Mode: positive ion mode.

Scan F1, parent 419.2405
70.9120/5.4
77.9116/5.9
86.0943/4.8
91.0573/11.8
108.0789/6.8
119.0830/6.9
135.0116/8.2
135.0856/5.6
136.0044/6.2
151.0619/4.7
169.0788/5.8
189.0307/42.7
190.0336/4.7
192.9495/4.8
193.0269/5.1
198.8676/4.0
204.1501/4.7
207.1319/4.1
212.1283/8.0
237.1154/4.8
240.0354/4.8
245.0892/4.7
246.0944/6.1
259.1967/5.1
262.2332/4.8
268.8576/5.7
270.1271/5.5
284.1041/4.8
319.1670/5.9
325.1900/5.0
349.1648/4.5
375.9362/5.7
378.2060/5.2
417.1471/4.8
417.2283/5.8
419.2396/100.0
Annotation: Ion formula probably C22H36NaO6+. Another ion of the same compound would help confirm this. Eluted at 5.8 min.

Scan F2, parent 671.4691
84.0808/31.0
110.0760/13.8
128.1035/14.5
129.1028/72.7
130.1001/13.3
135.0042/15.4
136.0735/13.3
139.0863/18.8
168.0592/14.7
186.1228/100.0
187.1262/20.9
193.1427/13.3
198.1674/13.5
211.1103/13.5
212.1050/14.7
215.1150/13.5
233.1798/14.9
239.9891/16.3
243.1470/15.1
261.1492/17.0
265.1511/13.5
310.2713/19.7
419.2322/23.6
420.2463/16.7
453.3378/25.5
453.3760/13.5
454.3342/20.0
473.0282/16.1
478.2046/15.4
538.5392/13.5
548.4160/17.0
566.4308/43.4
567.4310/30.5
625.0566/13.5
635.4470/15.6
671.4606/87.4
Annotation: Mass differences fit 2 H2O to 635.4470. Fragments with one fitting formula: 129.1028 C6H13N2O+, 84.0808 C5H10N+. Often a marker: 84.0808 (lysine or pipecolate immonium); isomers are possible. Eluted at 5.9 min.

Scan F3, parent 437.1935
73.9333/2.1
87.0469/2.3
93.0715/2.1
99.0582/1.8
107.0810/2.2
112.0433/2.9
119.0893/4.0
120.0904/2.4
121.0967/1.9
129.9258/2.0
157.0585/1.8
163.0970/1.8 [C7H15O4+]
163.9868/2.1
169.0419/2.0
175.1289/1.8
176.1274/2.3
195.0928/2.1
208.9728/2.4
209.9654/2.0
259.0935/3.5 [C13H16NaO4+ (C11H14O2 lost)]
260.0984/1.8
286.0610/2.2
287.0975/1.9
290.0998/1.8
293.8327/2.0
303.1194/22.5 [C15H20NaO5+ (C9H10O lost)]
304.1293/5.9
305.1180/2.1
309.9511/2.8
337.1129/2.8
350.1872/2.0
375.7514/2.2
390.8750/2.3
403.1695/1.8
432.2967/2.0
437.1933/100.0 [precursor]
Annotation: Ion formula probably C24H30NaO6+. A better scan would help confirm this. (p = 0.83). Eluted at 6.1 min.
Structure candidates for C24H30O6 [M+Na]+, most likely first: Eplerenone, COC(=O)C1CC2=CC(=O)CCC2(C)C23OC2CC2(C)C(CCC24CCC(=O)O4)C13: 0.23; CCc1ccc(C2OC3COC(c4ccc(CC)cc4)OC3C(C(O)CO)O2)cc1: 0.05; Dimethyldibenzylidene sorbitol, Cc1ccc(C2OC3COC(c4ccc(C)c(C)c4)OC3C(C(O)CO)O2)cc1C: 0.03; other: 0.69

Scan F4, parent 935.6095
62.9940/7.1
98.9850/6.8 [H4O4P+]
119.0839/7.3
123.1155/8.0
159.0929/7.0
184.0014/7.3 [C3H7NO6P+]
184.0730/100.0
184.1120/6.3 [C13H14N+]
198.1422/6.3
201.1335/6.2
229.1602/7.2
244.1244/6.0
283.0096/7.3
312.1564/7.6 [C12H27NO6P+]
335.2563/19.0
336.2593/10.9
410.1849/6.5
431.2124/10.3
437.1998/13.6
437.2666/7.3
455.0144/6.5
468.3072/60.7 [C22H47NO7P+]
469.3105/14.9
470.3137/7.2
485.1114/7.1
487.3382/7.7
490.2855/9.7
491.2981/7.7
499.2457/6.4
506.7939/7.8
514.2770/7.1
519.2388/6.0
592.8211/6.0
661.2972/6.5
725.5470/7.2
738.1255/6.2
Annotation: Ion formula probably C44H93N2O14P2+. Another ion of the same compound would help confirm this. (p = 0.61). Eluted at 6.1 min.

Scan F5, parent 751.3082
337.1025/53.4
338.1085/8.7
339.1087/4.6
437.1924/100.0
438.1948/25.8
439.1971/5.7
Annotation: Candidate ion formulas, none certain: C40H51N2O8S2+ (score 0.21, explains 95%). Eluted at 6.4 min.

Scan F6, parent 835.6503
52.0687/6.6
88.1163/6.1
104.0842/5.4
104.1109/7.7
124.9993/5.9 [C2H6O4P+]
146.9782/7.6
159.0724/6.1
184.0722/100.0
185.0809/7.6 [C9H13O4+]
189.0206/6.8
249.1060/5.4
262.1198/6.1 [C11H21NO4P+]
303.1113/6.3
314.2029/6.5
419.2193/6.0
421.1834/5.4
423.2012/7.4
457.2293/6.2
473.2608/7.4 [C19H42N2O9P+]
476.3016/6.5
483.2490/12.6 [C20H40N2O9P+]
485.5216/5.9
500.0663/6.1
507.2500/7.0
520.3365/69.3 [C26H51NO7P+]
520.4081/10.7
521.3386/32.3
522.3478/8.8
542.3212/22.0
543.4116/7.6 [C26H60N2O7P+]
566.3203/18.1
566.3620/6.9
575.5182/6.3 [C34H72O4P+]
590.3173/8.5
632.3727/5.8
713.8179/6.1
Annotation: Tentatively the lipid PS O-39:1 (C45H88NO9P, [M+NH4]+). (p = 0.57). Eluted at 6.5 min.

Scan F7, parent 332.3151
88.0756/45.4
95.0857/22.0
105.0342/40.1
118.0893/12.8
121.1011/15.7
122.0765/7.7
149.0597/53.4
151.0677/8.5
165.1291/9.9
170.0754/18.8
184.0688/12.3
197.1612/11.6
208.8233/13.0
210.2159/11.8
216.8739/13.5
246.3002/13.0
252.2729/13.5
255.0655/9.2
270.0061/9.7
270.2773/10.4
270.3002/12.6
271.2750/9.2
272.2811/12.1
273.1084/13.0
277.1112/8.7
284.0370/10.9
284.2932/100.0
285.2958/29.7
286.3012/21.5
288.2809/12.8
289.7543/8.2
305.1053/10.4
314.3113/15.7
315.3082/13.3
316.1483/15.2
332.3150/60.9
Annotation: Ion formula probably C19H42NO3+. Eluted at 6.6 min.

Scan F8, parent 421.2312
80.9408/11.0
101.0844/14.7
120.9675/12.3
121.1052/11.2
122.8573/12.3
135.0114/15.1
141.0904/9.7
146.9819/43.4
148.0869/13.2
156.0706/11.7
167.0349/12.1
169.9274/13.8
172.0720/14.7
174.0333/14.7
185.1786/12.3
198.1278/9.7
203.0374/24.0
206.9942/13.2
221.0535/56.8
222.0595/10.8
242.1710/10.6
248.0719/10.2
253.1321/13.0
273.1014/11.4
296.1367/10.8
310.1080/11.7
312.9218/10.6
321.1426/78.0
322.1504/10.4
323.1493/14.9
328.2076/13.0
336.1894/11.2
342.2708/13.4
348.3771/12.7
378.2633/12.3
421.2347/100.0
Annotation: [M+Na]+ of C18H39O7P; best candidate, uncertain: Tri(butoxyethyl)phosphate, CCCCOCCOP(=O)(OCCOCCCC)OCCOCCCC. Eluted at 7.1 min.

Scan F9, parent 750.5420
86.0998/18.1
97.1016/20.7 [C7H13+]
104.1169/15.1
105.0744/11.2
107.0871/19.3
133.0966/18.6
146.9838/25.8 [C4H4O4P+]
184.0718/100.0
185.0775/40.7
186.0764/11.4
234.1189/11.5
256.8624/12.0
270.2315/11.5
305.2841/13.0 [C21H37O+]
317.8932/12.7
337.1090/11.7
337.2712/18.5 [C21H37O3+]
339.2932/16.8 [C24H37N+•]
339.3538/11.5
359.2489/17.8
361.2719/32.0 [C23H37O3+]
362.2747/13.9
363.2860/22.9
364.2636/12.7
364.3026/12.2
387.2900/20.2 [C25H39O3+]
390.2773/30.9
419.1692/11.4
513.2988/11.7 [C27H46O7P+]
571.4647/14.6
577.5194/11.0 [C37H69O4+ (C6H8NO3P lost)]
577.5529/11.4 [C38H73O3+ (C5H4NO4P lost)]
605.5490/12.4 [C39H73O4+ (C4H4NO3P lost)]
611.5458/15.6
614.4219/11.0 [C33H61NO7P+ (C10H16 lost)]
748.6062/11.7
Annotation: Ion formula probably C43H77NO7P+. Class: Glycerophospholipids. (p = 0.68). Eluted at 7.5 min.

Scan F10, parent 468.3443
85.0983/11.3
89.0600/51.3
90.0603/13.5
98.9831/34.7 [H4O4P+]
107.0705/12.6 [C4H11O3+]
117.0899/9.4 [C6H13O2+]
122.0566/10.1
133.0622/9.7
133.0854/67.7
134.0914/31.9
135.1132/10.7
156.0062/9.5 [C2H7NO5P+]
165.0575/11.6
168.0334/13.0
172.9494/13.2
177.1143/9.4
178.1193/10.5
186.8707/10.1
191.1422/10.9 [C13H19O+]
221.1276/11.8
223.0295/12.2
234.1522/11.3
234.8981/11.3
236.1703/13.0
270.3229/11.8
283.1701/28.1
283.1966/12.2
284.1809/19.7
294.3146/100.0 [C20H40N+ (C3H11O6P lost)]
312.0893/11.3
312.3224/25.2
313.3343/10.1
323.1424/9.9
357.1702/9.9
362.1504/11.3
449.3157/11.6
Annotation: Ion formula probably C23H51NO6P+. (p = 0.54). Eluted at 7.5 min.

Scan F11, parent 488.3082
120.0814/11.2 [C8H10N+]
120.9657/13.0
142.0274/6.2
145.1000/7.2
146.0020/8.8
176.0663/8.6
176.9927/27.1 [C3H7NaO5P+]
177.9892/10.1
195.0048/8.9
203.0973/10.7
218.1136/6.3
219.1718/6.2 [C13H24NaO+]
231.1713/9.6
254.9888/8.0
278.7313/7.3
283.6849/6.8
326.8548/8.5
333.2870/7.0
336.3461/7.8
341.2492/7.5
365.3039/8.0 [C21H42NaO3+ (C2H6NO3P lost)]
366.3043/6.3
385.1844/8.5
405.7833/10.2
427.2557/6.5 [C21H41NaO5P+ (C2H7NO lost)]
428.2638/7.3
444.8807/7.0
445.2663/100.0 [C21H43NaO6P+ (C2H5N lost)]
445.3463/7.8
446.2730/23.3
447.2733/16.1
448.2896/9.3
449.2900/9.6
481.2563/8.0
484.2438/9.3
488.3134/9.1 [precursor]
Annotation: Tentatively the lipid LPE O-18:1 (C23H48NO6P, [M+Na]+). (p = 0.57). Eluted at 7.5 min.

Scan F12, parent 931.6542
86.0980/15.5
146.9837/14.5 [C4H4O4P+]
155.0148/12.6
180.0616/13.1
184.0724/13.1
204.0848/12.4
293.1720/15.5 [C12H25N2O6+]
312.3197/11.7
326.0187/12.9
349.2838/13.4 [C21H37N2O2+]
355.0736/13.6
385.3764/12.9 [C23H49N2O2+]
398.3899/12.2
432.8259/14.3
448.3163/16.2 [C23H47NO5P+]
450.3787/15.0 [C24H52NO6+]
466.3272/100.0 [C23H49NO6P+]
466.9306/14.3
467.3292/45.0
468.3405/11.7
510.2906/12.4
550.3911/11.5
572.0485/12.4
656.5770/12.2
658.1519/12.9
725.5644/13.1
743.5905/15.0
755.5366/13.4
790.5599/11.9 [C45H79N2O7P+•]
795.6208/13.6
804.5248/14.5 [C46H77O9P+•]
818.2534/11.5
874.5120/11.9
885.4628/12.2
908.4793/13.8
910.4157/12.2
Annotation: Ion formula probably C53H92N2O9P+. (p = 0.57). Eluted at 7.6 min.

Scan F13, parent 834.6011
86.0998/8.6
90.9530/6.4
104.1068/7.1 [C5H14NO+]
124.9952/6.8
125.1397/6.6
133.0865/6.4
146.9814/31.0
162.1387/6.9
184.0720/100.0
184.1146/10.7
185.0775/18.0
265.1578/6.2
271.2259/6.2 [C16H31O3+]
363.2940/7.6
449.2486/7.6 [C32H33O2+]
471.2273/6.9
488.4005/6.6
507.2636/7.2
575.4993/26.7 [C37H67O4+]
620.3989/7.8
647.4943/11.0
650.3410/6.9
651.5588/7.4
651.5994/6.8
707.9839/6.5
728.5282/8.0
738.1468/6.9
755.5233/6.6
772.4868/8.6
773.5265/9.0
775.5641/12.7 [C46H80O7P+ (C2H5NO lost)]
777.5900/8.4
804.5441/6.6
816.8832/6.3
830.5770/10.3
834.6076/19.2 [precursor]
Annotation: Probably PC 40:6, C48H84NO8P, as [M+H]+. (p = 0.88). Eluted at 7.6 min.

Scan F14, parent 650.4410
100.8629/6.3
107.0892/5.6
110.0720/6.3
124.9997/14.0 [C2H6O4P+]
137.0590/5.3 [C8H9O2+]
157.0286/6.2
163.0133/6.1
184.0737/100.0
184.8843/6.8
185.0759/15.1
211.0932/7.8
215.9967/5.9
228.1593/6.4 [C12H22NO3+]
231.2021/5.2
239.1248/5.2
259.1584/4.7
270.1041/6.1
271.3080/5.1
282.2844/5.0
289.2032/6.8
300.1569/5.0 [C11H27NO6P+]
305.3209/6.3 [C22H41+]
321.2410/5.5 [C20H33O3+]
323.2143/6.2
324.9070/7.2
336.1136/8.0
337.1035/4.9 [C13H22O8P+]
337.1297/5.2
338.1320/4.6
392.2754/4.8
395.2023/5.1
395.2458/5.7
419.0089/6.3
478.3269/5.4 [C24H49NO6P+ (C9H16O3 lost)]
509.5141/7.9
513.2903/6.4
Annotation: Probably PC 25:1;O, C33H64NO9P, as [M+H]+. (p = 0.74). Eluted at 7.9 min.

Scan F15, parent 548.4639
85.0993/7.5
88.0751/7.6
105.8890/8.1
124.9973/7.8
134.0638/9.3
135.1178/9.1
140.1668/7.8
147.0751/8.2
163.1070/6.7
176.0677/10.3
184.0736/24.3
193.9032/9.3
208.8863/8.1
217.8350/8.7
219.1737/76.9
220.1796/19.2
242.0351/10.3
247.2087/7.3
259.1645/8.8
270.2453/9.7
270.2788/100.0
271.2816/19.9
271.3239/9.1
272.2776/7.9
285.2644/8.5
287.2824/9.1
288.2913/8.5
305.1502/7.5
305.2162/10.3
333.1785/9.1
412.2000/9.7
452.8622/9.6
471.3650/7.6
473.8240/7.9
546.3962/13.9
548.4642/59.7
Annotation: Fragments with one fitting formula: 163.1070 C6H15N2O3+, 135.1178 C10H15+, 88.0751 C4H10NO+. Eluted at 8.1 min.

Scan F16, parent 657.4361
107.0487/9.6 [C7H7O+]
138.0566/8.6
146.9835/9.0
149.0582/18.3
150.8722/8.4
153.0187/7.8 [C7H5O4+]
163.1089/36.9
163.1272/8.0
165.1698/8.1
184.0769/9.4
219.1744/25.3 [C15H23O+]
259.1632/23.0
260.1626/8.4
267.1218/90.0 [C14H19O5+]
268.1247/32.0
285.1305/8.1
323.1840/100.0 [C18H27O5+]
323.2337/9.7
324.1903/26.6
325.1848/20.5 [C14H29O8+]
365.1906/9.0
415.1743/65.0 [C23H27O7+]
415.2770/9.2
416.1737/16.6
417.1628/9.2
418.1704/8.3
433.1815/19.3
435.1754/8.6
471.2294/26.3
472.2480/13.7 [C27H36O7+•]
489.2553/19.3
490.2513/9.2
527.2984/20.3 [C31H43O7+ (C8H18O lost)]
528.3057/11.6 [C31H44O7+•]
583.3667/11.6 [C35H51O7+ (C4H10O lost)]
583.4387/7.8 [C37H59O5+ (C2H2O3 lost)]
Annotation: [M+H]+ of C39H60O8; best candidate, uncertain: CC(C)(C)c1cc(CCC(=O)OCC(CO)(CO)COC(=O)CCc2cc(C(C)(C)C)c(O)c(C(C)(C)C)c2)cc(C(C)(C)C)c1O. Class: Benzene and substituted derivatives. (p = 0.61). Eluted at 8.5 min.
Structure candidates for C39H60O8 [M+H]+, most likely first: CC(C)(C)c1cc(CCC(=O)OCC(CO)(CO)COC(=O)CCc2cc(C(C)(C)C)c(O)c(C(C)(C)C)c2)cc(C(C)(C)C)c1O: 0.61; CC(C)(C)c1cc(CCC(=O)OCC(C)(COC(=O)CCc2cc(C(C)(C)C)c(O)c(C(C)(C)C)c2)C(O)O)cc(C(C)(C)C)c1O: 0.07; other: 0.32

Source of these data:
Species: Homo sapiens
Mass spectrometer: maXis
Preparation in this study: Sputum thawed, extracted with ethyl acetate/methanol or ethanol, diluted in methanol with ampicillin standard; UPLC Kinetex C18 column, 0.1% formic acid water/acetonitrile gradient, Bruker maXis impact qTOF.
Method: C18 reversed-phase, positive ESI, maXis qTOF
Material: sputum
Dataset: Cross Sectional CF Sputum Samples
